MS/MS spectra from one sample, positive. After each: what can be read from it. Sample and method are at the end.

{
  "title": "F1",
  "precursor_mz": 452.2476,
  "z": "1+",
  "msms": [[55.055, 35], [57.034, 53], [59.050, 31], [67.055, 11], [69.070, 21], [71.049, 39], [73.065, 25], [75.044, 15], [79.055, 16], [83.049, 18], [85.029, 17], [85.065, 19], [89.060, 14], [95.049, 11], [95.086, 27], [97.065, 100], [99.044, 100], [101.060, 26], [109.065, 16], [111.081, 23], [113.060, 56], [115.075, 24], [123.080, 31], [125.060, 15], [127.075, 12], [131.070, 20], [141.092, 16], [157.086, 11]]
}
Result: Best ion formula, uncertain: C20H38NO10+. A better scan would help confirm this. Estimated probability 0.73. Elutes at 10.0 min.
Fragment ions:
- m/z 55.055 C4H7+
- m/z 57.034 C3H5O+
- m/z 59.050 C3H7O+
- m/z 67.055 C5H7+
- m/z 69.070 C5H9+
- m/z 71.049 C4H7O+
- m/z 73.065 C4H9O+
- m/z 75.044 C3H7O2+
- m/z 79.055 C6H7+
- m/z 83.049 C5H7O+
- m/z 85.029 C4H5O2+
- m/z 85.065 C5H9O+
- m/z 89.060 C4H9O2+
- m/z 95.049 C6H7O+
- m/z 95.086 C7H11+
- m/z 97.065 C6H9O+
- m/z 99.044 C5H7O2+
- m/z 101.060 C5H9O2+
- m/z 109.065 C7H9O+
- m/z 111.081 C7H11O+
- m/z 113.060 C6H9O2+
- m/z 115.075 C6H11O2+
- m/z 123.080 C8H11O+
- m/z 125.060 C7H9O2+
- m/z 127.075 C7H11O2+
- m/z 131.070 C6H11O3+
- m/z 141.092 C8H13O2+
- m/z 157.086 C8H13O3+

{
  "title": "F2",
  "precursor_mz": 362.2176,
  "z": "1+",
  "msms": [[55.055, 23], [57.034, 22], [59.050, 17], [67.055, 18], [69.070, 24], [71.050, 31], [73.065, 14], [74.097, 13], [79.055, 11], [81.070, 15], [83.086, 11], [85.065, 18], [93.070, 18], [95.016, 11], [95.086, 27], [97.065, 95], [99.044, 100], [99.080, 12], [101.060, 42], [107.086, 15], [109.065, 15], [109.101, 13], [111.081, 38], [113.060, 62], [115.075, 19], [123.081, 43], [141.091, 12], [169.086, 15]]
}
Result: C17H32NO7+; most likely C17H28O7 as [M+NH4]+. No structure assigned. Estimated probability 0.86. Elutes at 10.0 min.
Fragment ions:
- m/z 55.055 C4H7+
- m/z 57.034 C3H5O+
- m/z 59.050 C3H7O+
- m/z 67.055 C5H7+
- m/z 69.070 C5H9+
- m/z 71.050 C4H7O+
- m/z 73.065 C4H9O+
- m/z 79.055 C6H7+
- m/z 81.070 C6H9+
- m/z 83.086 C6H11+
- m/z 85.065 C5H9O+
- m/z 93.070 C7H9+
- m/z 95.086 C7H11+
- m/z 97.065 C6H9O+
- m/z 99.044 C5H7O2+
- m/z 99.080 C6H11O+
- m/z 101.060 C5H9O2+
- m/z 107.086 C8H11+
- m/z 109.065 C7H9O+
- m/z 109.101 C8H13+
- m/z 111.081 C7H11O+
- m/z 113.060 C6H9O2+
- m/z 115.075 C6H11O2+
- m/z 123.081 C8H11O+
- m/z 141.091 C8H13O2+
- m/z 169.086 C9H13O3+

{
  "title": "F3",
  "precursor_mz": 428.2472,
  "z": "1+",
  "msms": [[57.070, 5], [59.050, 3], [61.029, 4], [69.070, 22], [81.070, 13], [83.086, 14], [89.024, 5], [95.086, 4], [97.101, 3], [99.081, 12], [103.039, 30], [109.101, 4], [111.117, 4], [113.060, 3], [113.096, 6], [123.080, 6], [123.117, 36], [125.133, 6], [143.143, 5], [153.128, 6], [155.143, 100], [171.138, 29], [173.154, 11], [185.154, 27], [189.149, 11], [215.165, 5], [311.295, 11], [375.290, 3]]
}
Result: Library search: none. Ranked ion formulas (unconfirmed): C22H38NO5S+ (score 0.39, explains 96%). By mass alone: 125.133 C9H17+, 103.039 C4H7O3+, 83.086 C6H11+, 81.070 C6H9+, 69.070 C5H9+. Elutes at 10.1 min.

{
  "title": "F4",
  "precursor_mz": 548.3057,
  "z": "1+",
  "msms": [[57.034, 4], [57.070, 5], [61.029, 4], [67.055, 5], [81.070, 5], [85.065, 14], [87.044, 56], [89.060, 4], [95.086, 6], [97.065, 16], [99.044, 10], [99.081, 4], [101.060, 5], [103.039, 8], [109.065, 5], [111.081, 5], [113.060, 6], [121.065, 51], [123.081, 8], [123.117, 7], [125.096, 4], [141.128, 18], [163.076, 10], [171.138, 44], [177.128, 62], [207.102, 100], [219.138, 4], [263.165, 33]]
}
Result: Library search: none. Ranked ion formulas (unconfirmed): C26H46NO11+ (score 0.14, explains 100%). By mass alone: 123.117 C9H15+, 103.039 C4H7O3+, 95.086 C7H11+, 87.044 C4H7O2+. Elutes at 10.0 min.

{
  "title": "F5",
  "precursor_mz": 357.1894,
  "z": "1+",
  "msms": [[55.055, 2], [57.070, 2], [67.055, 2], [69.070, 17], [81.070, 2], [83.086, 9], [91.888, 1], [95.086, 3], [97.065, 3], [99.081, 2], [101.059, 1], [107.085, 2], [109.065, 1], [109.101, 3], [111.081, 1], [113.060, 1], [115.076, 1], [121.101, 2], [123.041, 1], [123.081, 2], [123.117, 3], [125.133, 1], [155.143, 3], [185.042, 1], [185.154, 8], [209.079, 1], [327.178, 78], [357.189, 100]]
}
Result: Best ion formula, uncertain: C16H30NaO7+. Estimated probability 0.62. Elutes at 10.1 min.
Fragment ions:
- m/z 69.070 C5H9+
- m/z 83.086 C6H11+
- m/z 95.086 C7H11+
- m/z 109.101 C8H13+
- m/z 123.117 C9H15+
- m/z 185.154 C11H21O2+
- m/z 327.178 C15H28NaO6+ (CH2O lost)
- m/z 357.189 C16H30NaO7+ (precursor)

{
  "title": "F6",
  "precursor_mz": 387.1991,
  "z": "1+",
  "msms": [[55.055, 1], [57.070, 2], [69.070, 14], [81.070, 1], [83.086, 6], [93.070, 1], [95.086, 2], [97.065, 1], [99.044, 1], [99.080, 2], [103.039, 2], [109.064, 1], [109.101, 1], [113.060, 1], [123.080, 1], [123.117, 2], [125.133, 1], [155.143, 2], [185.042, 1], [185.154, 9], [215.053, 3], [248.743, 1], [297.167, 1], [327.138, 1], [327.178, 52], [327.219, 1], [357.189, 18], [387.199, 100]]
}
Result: Best ion formula, uncertain: C17H32NaO8+. Estimated probability 0.70. Elutes at 10.1 min.
Fragment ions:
- m/z 57.070 C4H9+
- m/z 69.070 C5H9+
- m/z 83.086 C6H11+
- m/z 155.143 C10H19O+
- m/z 185.154 C11H21O2+
- m/z 215.053 C7H12NaO6+
- m/z 327.178 C15H28NaO6+ (C2H4O2 lost)
- m/z 357.189 C16H30NaO7+ (CH2O lost)
- m/z 387.199 C17H32NaO8+ (precursor)

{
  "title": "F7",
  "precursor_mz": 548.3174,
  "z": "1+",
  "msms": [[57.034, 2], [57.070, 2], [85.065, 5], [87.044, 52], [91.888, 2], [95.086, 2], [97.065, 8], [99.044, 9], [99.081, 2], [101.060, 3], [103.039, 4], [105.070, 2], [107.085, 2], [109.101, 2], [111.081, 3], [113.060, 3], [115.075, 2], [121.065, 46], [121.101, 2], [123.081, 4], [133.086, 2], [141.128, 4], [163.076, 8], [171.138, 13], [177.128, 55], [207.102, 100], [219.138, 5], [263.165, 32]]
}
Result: [M+NH4]+ of C30H42O8; best candidate, uncertain: Cc1cc(CCC(=O)OCCOCCOCCOC(=O)CCc2cc(C)c(O)c(C(C)(C)C)c2)ccc1O. A better scan would help confirm this. Estimated probability 0.67. Elutes at 10.1 min.
Fragment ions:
- m/z 85.065 C5H9O+
- m/z 87.044 C4H7O2+
- m/z 97.065 C6H9O+
- m/z 99.044 C5H7O2+
- m/z 121.065 C8H9O+
- m/z 123.081 C8H11O+
- m/z 141.128 C9H17O+
- m/z 163.076 C10H11O2+
- m/z 171.138 C10H19O2+
- m/z 177.128 C12H17O+
- m/z 207.102 C12H15O3+
- m/z 219.138 C14H19O2+
- m/z 263.165 C16H23O3+
Chance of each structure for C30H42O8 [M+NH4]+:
- Cc1cc(CCC(=O)OCCOCCOCCOC(=O)CCc2cc(C)c(O)c(C(C)(C)C)c2)ccc1O 67%
- not listed 33%

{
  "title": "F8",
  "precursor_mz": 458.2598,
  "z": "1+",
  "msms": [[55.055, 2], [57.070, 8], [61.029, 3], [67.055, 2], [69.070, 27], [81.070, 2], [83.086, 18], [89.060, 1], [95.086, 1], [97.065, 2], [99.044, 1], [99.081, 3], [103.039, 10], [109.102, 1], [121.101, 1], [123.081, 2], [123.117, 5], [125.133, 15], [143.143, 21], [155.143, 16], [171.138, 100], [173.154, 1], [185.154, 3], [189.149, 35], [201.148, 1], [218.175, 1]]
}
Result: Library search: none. Ranked ion formulas (unconfirmed): C19H40NO11+ (score 0.39, explains 100%). By mass alone: 125.133 C9H17+, 103.039 C4H7O3+, 83.086 C6H11+, 69.070 C5H9+, 57.070 C4H9+. Elutes at 10.1 min.

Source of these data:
Instrument: Q Exactive
Sample metadata: run type: blank
Data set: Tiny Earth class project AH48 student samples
Tags: Tiny Earth, AH 48, student experiment
